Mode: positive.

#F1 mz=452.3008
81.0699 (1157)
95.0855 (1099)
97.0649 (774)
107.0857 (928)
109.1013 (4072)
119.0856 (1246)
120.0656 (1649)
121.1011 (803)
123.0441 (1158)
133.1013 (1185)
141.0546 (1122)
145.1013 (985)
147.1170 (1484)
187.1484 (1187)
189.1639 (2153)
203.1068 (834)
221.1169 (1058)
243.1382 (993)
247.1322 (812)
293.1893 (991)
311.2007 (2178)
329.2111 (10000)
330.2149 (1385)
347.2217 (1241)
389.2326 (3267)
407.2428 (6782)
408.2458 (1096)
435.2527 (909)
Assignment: C25H42NO6+; most likely C25H38O6 as [M+NH4]+. No structure assigned. RT 307 s.
Peak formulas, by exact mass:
- 81.0699 C6H9+
- 95.0855 C7H11+
- 97.0649 C6H9O+
- 107.0857 C8H11+
- 109.1013 C8H13+
- 119.0856 C9H11+
- 123.0441 C7H7O2+
- 133.1013 C10H13+
- 141.0546 C7H9O3+
- 145.1013 C11H13+
- 147.1170 C11H15+
- 187.1484 C14H19+
- 189.1639 C14H21+
- 203.1068 C13H15O2+
- 221.1169 C13H17O3+
- 243.1382 C16H19O2+
- 247.1322 C15H19O3+
- 347.2217 C21H31O4+ (C4H11NO2 lost)
- 389.2326 C23H33O5+ (C2H9NO lost)
- 407.2428 C23H35O6+ (C2H7N lost)

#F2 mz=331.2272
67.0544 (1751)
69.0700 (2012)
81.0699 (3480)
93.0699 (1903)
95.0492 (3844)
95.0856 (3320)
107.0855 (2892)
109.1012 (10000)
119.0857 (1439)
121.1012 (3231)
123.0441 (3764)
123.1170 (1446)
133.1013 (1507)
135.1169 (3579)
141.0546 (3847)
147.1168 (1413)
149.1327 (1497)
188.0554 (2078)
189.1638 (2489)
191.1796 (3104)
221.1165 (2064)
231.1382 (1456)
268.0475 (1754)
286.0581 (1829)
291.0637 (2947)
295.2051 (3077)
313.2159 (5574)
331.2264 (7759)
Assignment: C21H31O3+; most likely C21H30O3 as [M+H]+. No structure assigned. RT 309 s.
Peak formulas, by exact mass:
- 67.0544 C5H7+
- 69.0700 C5H9+
- 81.0699 C6H9+
- 93.0699 C7H9+
- 95.0492 C6H7O+
- 95.0856 C7H11+
- 107.0855 C8H11+
- 109.1012 C8H13+
- 119.0857 C9H11+
- 123.0441 C7H7O2+
- 123.1170 C9H15+
- 133.1013 C10H13+ (C11H18O3 lost)
- 135.1169 C10H15+ (C11H16O3 lost)
- 141.0546 C7H9O3+ (C14H22 lost)
- 147.1168 C11H15+ (C10H16O3 lost)
- 149.1327 C11H17+ (C10H14O3 lost)
- 189.1638 C14H21+ (C7H10O3 lost)
- 191.1796 C14H23+ (C7H8O3 lost)
- 221.1165 C13H17O3+ (C8H14 lost)
- 231.1382 C15H19O2+ (C6H12O lost)
- 295.2051 C21H27O+ (2 H2O lost)
- 313.2159 C21H29O2+ (H2O lost)
- 331.2264 C21H31O3+ (precursor)

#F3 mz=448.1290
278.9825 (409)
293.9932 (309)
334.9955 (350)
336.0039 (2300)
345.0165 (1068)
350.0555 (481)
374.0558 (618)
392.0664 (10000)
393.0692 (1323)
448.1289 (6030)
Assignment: Likely metal adduct ion. RT 310 s.

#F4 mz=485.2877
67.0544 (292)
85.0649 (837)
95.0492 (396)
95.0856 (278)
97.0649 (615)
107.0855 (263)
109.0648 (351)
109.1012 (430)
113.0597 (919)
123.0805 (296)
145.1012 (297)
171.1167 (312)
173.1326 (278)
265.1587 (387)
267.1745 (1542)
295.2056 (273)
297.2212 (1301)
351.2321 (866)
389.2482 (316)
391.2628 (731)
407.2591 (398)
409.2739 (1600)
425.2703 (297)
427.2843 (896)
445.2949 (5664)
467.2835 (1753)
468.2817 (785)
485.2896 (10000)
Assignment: C27H42NaO6+; most likely C27H42O6 as [M+Na]+. No structure assigned. RT 311 s.
Peak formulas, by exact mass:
- 67.0544 C5H7+
- 85.0649 C5H9O+
- 95.0492 C6H7O+
- 95.0856 C7H11+
- 97.0649 C6H9O+
- 107.0855 C8H11+
- 109.0648 C7H9O+
- 109.1012 C8H13+
- 113.0597 C6H9O2+
- 123.0805 C8H11O+
- 145.1012 C11H13+
- 171.1167 C13H15+
- 173.1326 C13H17+
- 265.1587 C19H21O+
- 267.1745 C19H23O+
- 295.2056 C21H27O+ (C6H15NaO5 lost)
- 297.2212 C21H29O+ (C6H13NaO5 lost)
- 351.2321 C24H31O2+ (C3H11NaO4 lost)
- 389.2482 C27H33O2+ (H9NaO4 lost)
- 391.2628 C27H35O2+ (H7NaO4 lost)
- 407.2591 C27H35O3+ (H7NaO3 lost)
- 409.2739 C27H37O3+ (H5NaO3 lost)
- 427.2843 C27H39O4+ (H3NaO2 lost)
- 445.2949 C27H41O5+ (HNaO lost)
- 485.2896 C27H42NaO6+ (precursor)

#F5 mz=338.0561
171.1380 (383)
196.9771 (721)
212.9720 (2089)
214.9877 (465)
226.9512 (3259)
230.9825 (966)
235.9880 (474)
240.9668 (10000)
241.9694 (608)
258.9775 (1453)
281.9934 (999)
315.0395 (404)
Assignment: Likely inorganic or metal-containing ion. RT 311 s.

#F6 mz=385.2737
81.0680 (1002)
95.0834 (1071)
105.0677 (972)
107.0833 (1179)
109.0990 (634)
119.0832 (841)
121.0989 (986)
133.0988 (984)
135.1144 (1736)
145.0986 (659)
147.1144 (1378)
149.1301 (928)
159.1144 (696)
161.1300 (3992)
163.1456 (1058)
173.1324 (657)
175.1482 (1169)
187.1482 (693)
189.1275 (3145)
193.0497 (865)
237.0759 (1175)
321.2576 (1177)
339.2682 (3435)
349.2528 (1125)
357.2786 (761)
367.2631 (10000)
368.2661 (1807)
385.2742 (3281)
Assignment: Ion formula C25H37O3+; adduct and structure open. This scan alone may not settle the call. RT 313 s.
Peak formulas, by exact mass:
- 173.1324 C13H17+
- 175.1482 C13H19+
- 187.1482 C14H19+ (C11H18O3 lost)
- 189.1275 C13H17O+ (C12H20O2 lost)
- 321.2576 C24H33+ (CH2O2 + H2O lost)
- 339.2682 C24H35O+ (CH2O2 lost)
- 349.2528 C25H33O+ (2 H2O lost)
- 357.2786 C24H37O2+ (CO lost)
- 367.2631 C25H35O2+ (H2O lost)
- 385.2742 C25H37O3+ (precursor)

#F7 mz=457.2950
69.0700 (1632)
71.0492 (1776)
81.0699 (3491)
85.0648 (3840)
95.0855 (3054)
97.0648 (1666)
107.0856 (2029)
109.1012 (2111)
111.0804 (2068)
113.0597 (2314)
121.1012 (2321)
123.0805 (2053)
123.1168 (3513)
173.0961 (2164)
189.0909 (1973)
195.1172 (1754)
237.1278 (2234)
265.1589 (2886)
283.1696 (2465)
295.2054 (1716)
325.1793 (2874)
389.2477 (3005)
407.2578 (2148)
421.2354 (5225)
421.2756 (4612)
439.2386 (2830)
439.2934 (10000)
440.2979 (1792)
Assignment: By mass alone: 123.1168 C9H15+, 123.0805 C8H11O+, 113.0597 C6H9O2+, 111.0804 C7H11O+, 109.1012 C8H13+, 107.0856 C8H11+, 97.0648 C6H9O+, 95.0855 C7H11+, 85.0648 C5H9O+, 81.0699 C6H9+, 71.0492 C4H7O+, 69.0700 C5H9+. No confident formula. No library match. RT 313 s.

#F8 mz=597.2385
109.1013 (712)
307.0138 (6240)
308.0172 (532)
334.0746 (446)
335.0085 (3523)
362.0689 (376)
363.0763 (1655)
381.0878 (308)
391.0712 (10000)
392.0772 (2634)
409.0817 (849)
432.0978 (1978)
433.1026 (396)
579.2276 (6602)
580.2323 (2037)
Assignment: Mass differences fit H2O to 579.2276. By mass alone: 109.1013 C8H13+. No confident formula. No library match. RT 314 s.

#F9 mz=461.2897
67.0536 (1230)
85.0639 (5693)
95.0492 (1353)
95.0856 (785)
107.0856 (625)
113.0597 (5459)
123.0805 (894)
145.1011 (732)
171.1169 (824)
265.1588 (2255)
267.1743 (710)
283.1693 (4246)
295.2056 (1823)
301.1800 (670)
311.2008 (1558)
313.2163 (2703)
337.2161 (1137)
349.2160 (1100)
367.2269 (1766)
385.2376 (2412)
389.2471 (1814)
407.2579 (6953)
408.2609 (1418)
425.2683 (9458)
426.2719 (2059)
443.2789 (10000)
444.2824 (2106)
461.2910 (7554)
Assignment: C27H41O6+; most likely C27H40O6 as [M+H]+. No structure assigned. RT 314 s.
Peak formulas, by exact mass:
- 67.0536 C5H7+
- 85.0639 C5H9O+
- 95.0492 C6H7O+
- 95.0856 C7H11+
- 107.0856 C8H11+
- 113.0597 C6H9O2+
- 123.0805 C8H11O+
- 145.1011 C11H13+
- 171.1169 C13H15+
- 267.1743 C19H23O+ (C8H18O5 lost)
- 283.1693 C19H23O2+ (C8H18O4 lost)
- 295.2056 C21H27O+ (C6H14O5 lost)
- 301.1800 C19H25O3+ (C8H16O3 lost)
- 311.2008 C21H27O2+ (C6H14O4 lost)
- 313.2163 C21H29O2+ (C6H12O4 lost)
- 349.2160 C24H29O2+ (C3H12O4 lost)
- 367.2269 C24H31O3+ (C3H10O3 lost)
- 385.2376 C24H33O4+ (C3H8O2 lost)
- 389.2471 C27H33O2+ (H8O4 lost)
- 407.2579 C27H35O3+ (3 H2O lost)
- 425.2683 C27H37O4+ (2 H2O lost)
- 443.2789 C27H39O5+ (H2O lost)
- 461.2910 C27H41O6+ (precursor)

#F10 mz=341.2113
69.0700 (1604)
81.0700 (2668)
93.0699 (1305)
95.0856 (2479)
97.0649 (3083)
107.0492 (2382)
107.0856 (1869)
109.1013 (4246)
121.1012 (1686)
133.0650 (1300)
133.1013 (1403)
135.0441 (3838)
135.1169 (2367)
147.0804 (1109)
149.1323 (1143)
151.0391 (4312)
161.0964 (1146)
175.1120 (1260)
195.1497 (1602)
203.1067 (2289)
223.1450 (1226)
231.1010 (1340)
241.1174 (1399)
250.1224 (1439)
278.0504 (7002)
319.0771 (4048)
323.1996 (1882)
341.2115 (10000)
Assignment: Ion formula C22H29O3+; adduct and structure open. RT 314 s.
Peak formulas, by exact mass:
- 69.0700 C5H9+
- 81.0700 C6H9+
- 93.0699 C7H9+
- 95.0856 C7H11+
- 97.0649 C6H9O+
- 107.0492 C7H7O+
- 107.0856 C8H11+
- 109.1013 C8H13+
- 133.0650 C9H9O+
- 133.1013 C10H13+
- 135.0441 C8H7O2+
- 135.1169 C10H15+
- 147.0804 C10H11O+ (C12H18O2 lost)
- 149.1323 C11H17+ (C11H12O3 lost)
- 151.0391 C8H7O3+ (C14H22 lost)
- 161.0964 C11H13O+ (C11H16O2 lost)
- 175.1120 C12H15O+ (C10H14O2 lost)
- 203.1067 C13H15O2+ (C9H14O lost)
- 231.1010 C14H15O3+ (C8H14 lost)
- 323.1996 C22H27O2+ (H2O lost)
- 341.2115 C22H29O3+ (precursor)

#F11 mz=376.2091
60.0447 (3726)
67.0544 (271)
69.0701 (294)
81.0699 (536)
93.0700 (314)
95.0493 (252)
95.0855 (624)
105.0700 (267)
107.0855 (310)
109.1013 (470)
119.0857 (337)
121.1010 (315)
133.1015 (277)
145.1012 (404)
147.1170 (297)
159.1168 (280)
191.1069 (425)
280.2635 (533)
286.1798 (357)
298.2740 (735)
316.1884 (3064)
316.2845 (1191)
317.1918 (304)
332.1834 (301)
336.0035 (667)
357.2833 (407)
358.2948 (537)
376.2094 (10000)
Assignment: Tentative composition C19H31NNaO5+. RT 315 s.
Peak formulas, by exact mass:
- 60.0447 C2H6NO+
- 67.0544 C5H7+
- 69.0701 C5H9+
- 81.0699 C6H9+
- 93.0700 C7H9+
- 95.0493 C6H7O+
- 95.0855 C7H11+
- 105.0700 C8H9+
- 107.0855 C8H11+
- 109.1013 C8H13+
- 119.0857 C9H11+
- 133.1015 C10H13+
- 145.1012 C11H13+
- 147.1170 C11H15+
- 159.1168 C12H15+
- 191.1069 C12H15O2+ (C7H16NNaO3 lost)
- 286.1798 C18H24NO2+ (CH7NaO3 lost)
- 316.1884 C17H27NNaO3+ (C2H4O2 lost)
- 332.1834 C17H27NNaO4+ (C2H4O lost)
- 376.2094 C19H31NNaO5+ (precursor)

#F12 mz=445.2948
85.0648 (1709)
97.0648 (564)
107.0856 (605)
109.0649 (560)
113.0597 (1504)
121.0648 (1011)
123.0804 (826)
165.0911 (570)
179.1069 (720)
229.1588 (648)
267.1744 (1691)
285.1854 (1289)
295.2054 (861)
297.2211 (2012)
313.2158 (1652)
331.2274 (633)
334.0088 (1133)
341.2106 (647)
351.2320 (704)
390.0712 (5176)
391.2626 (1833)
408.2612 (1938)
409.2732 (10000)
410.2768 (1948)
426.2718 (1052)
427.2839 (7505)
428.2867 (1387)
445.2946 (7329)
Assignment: C27H41O5+; most likely C27H40O5 as [M+H]+. No structure assigned. RT 315 s.
Peak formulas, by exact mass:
- 85.0648 C5H9O+
- 97.0648 C6H9O+
- 107.0856 C8H11+
- 109.0649 C7H9O+
- 113.0597 C6H9O2+
- 121.0648 C8H9O+
- 123.0804 C8H11O+
- 165.0911 C10H13O2+
- 179.1069 C11H15O2+
- 229.1588 C16H21O+
- 267.1744 C19H23O+ (C8H18O4 lost)
- 285.1854 C19H25O2+ (C8H16O3 lost)
- 295.2054 C21H27O+ (C6H14O4 lost)
- 297.2211 C21H29O+ (C6H12O4 lost)
- 313.2158 C21H29O2+ (C6H12O3 lost)
- 331.2274 C21H31O3+ (C6H10O2 lost)
- 341.2106 C22H29O3+ (C5H12O2 lost)
- 351.2320 C24H31O2+ (C3H10O3 lost)
- 391.2626 C27H35O2+ (3 H2O lost)
- 409.2732 C27H37O3+ (2 H2O lost)
- 427.2839 C27H39O4+ (H2O lost)
- 445.2946 C27H41O5+ (precursor)

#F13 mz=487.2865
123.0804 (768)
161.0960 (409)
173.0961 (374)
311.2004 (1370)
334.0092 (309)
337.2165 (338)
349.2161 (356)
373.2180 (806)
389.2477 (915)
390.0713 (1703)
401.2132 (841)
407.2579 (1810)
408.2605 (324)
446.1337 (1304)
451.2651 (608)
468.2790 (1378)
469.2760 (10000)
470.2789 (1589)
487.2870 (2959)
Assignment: Mass differences fit H2O to 469.2760. By mass alone: 123.0804 C8H11O+. No confident formula. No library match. RT 315 s.

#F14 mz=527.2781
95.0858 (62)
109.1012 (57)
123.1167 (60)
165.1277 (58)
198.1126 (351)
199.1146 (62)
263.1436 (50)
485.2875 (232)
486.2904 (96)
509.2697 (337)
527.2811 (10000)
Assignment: By mass alone: 165.1277 C11H17O+, 123.1167 C9H15+, 109.1012 C8H13+, 95.0858 C7H11+. No confident formula. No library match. RT 316 s.

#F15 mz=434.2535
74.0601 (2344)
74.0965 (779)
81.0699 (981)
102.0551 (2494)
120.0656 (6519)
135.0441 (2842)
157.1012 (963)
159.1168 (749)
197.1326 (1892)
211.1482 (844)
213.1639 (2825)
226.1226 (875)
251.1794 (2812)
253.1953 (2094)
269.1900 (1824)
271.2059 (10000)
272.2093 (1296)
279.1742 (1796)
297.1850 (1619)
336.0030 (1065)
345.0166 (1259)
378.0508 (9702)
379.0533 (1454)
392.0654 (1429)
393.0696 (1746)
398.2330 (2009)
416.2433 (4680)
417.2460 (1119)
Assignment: C24H36NO6+; most likely C24H35NO6 as [M+H]+. No structure assigned. RT 317 s.
Peak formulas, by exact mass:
- 74.0601 C3H8NO+
- 74.0965 C4H12N+
- 81.0699 C6H9+
- 102.0551 C4H8NO2+
- 120.0656 C4H10NO3+
- 135.0441 C8H7O2+
- 157.1012 C12H13+
- 159.1168 C12H15+
- 197.1326 C15H17+
- 211.1482 C16H19+
- 213.1639 C16H21+
- 226.1226 C15H16NO+
- 251.1794 C19H23+ (C5H13NO6 lost)
- 253.1953 C19H25+ (C5H11NO6 lost)
- 269.1900 C19H25O+ (C5H11NO5 lost)
- 271.2059 C19H27O+ (C5H9NO5 lost)
- 297.1850 C20H25O2+ (C4H11NO4 lost)
- 398.2330 C24H32NO4+ (2 H2O lost)
- 416.2433 C24H34NO5+ (H2O lost)

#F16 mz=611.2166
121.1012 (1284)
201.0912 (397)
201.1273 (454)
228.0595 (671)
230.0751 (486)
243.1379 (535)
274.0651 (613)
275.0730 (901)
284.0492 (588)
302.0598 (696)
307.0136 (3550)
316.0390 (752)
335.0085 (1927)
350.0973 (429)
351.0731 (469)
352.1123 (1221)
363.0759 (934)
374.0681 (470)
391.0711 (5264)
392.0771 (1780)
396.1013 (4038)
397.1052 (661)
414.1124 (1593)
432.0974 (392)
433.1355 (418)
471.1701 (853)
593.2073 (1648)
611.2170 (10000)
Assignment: Mass differences fit H2O to 593.2073. Tentative formulas, best first: C30H35N4O8S+ (96% of fragment height). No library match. RT 318 s.

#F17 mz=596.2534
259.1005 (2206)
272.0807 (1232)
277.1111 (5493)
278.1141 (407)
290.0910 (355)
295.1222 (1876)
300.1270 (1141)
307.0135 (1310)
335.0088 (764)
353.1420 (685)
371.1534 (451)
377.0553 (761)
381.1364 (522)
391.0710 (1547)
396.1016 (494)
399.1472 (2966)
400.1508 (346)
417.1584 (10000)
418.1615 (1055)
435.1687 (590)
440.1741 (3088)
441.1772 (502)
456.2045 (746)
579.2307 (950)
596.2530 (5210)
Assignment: No confident formula. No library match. RT 319 s.

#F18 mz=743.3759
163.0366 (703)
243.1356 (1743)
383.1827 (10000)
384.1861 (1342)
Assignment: Tentative composition C42H56NaO10+. RT 319 s.
Peak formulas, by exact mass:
- 163.0366 C7H8NaO3+
- 243.1356 C14H20NaO2+
- 383.1827 C21H28NaO5+

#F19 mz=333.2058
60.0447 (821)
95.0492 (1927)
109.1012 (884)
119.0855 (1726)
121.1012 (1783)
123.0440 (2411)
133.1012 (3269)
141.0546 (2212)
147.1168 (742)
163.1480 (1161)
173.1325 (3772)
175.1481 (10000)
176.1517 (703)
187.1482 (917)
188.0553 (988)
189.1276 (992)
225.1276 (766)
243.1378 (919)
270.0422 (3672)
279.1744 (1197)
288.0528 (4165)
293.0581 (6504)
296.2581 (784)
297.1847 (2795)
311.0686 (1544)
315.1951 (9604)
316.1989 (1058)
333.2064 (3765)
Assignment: C20H29O4+; most likely C20H28O4 as [M+H]+. No structure assigned. RT 320 s.
Peak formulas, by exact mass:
- 95.0492 C6H7O+
- 109.1012 C8H13+
- 119.0855 C9H11+
- 123.0440 C7H7O2+
- 133.1012 C10H13+
- 141.0546 C7H9O3+ (C13H20O lost)
- 147.1168 C11H15+ (C9H14O4 lost)
- 163.1480 C12H19+ (C8H10O4 lost)
- 173.1325 C13H17+ (C7H12O4 lost)
- 175.1481 C13H19+ (C7H10O4 lost)
- 187.1482 C14H19+ (C6H10O4 lost)
- 189.1276 C13H17O+ (C7H12O3 lost)
- 243.1378 C16H19O2+ (C4H10O2 lost)
- 279.1744 C20H23O+ (3 H2O lost)
- 297.1847 C20H25O2+ (2 H2O lost)
- 315.1951 C20H27O3+ (H2O lost)
- 333.2064 C20H29O4+ (precursor)

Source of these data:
Species: Alternaria
Instrument: Q Exactive
Time: 3 weeks
Extract: ethyl acetate
Method: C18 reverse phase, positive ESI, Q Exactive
Material: fungal culture extract
Study: Chemical and Genetic Fungal Diversity
Repository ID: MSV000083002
